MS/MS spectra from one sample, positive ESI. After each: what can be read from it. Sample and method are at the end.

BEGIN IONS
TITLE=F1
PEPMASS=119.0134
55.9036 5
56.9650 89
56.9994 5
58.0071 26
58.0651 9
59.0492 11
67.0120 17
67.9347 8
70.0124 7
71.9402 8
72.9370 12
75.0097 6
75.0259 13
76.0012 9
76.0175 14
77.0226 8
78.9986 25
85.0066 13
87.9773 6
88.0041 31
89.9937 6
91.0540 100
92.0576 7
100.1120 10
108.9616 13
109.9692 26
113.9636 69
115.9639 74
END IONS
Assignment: No confident match or formula. RT 864 s.

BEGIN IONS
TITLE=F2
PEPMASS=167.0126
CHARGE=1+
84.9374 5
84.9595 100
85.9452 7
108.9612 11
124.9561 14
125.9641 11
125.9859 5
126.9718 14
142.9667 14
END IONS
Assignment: Reads as inorganic or metal-containing ion. Estimated probability 0.65. RT 866 s.

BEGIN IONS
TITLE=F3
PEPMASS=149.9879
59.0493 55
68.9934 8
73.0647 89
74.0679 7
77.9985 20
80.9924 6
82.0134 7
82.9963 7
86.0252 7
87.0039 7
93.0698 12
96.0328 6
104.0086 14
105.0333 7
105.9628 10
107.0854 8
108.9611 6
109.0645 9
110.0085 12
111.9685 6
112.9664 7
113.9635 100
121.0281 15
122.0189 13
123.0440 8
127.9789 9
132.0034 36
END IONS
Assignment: Unknown. RT 867 s.

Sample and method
The study covers: Aspergillaceae sp., Meruliaceae sp.
Instrument: Q Exactive Plus
Sample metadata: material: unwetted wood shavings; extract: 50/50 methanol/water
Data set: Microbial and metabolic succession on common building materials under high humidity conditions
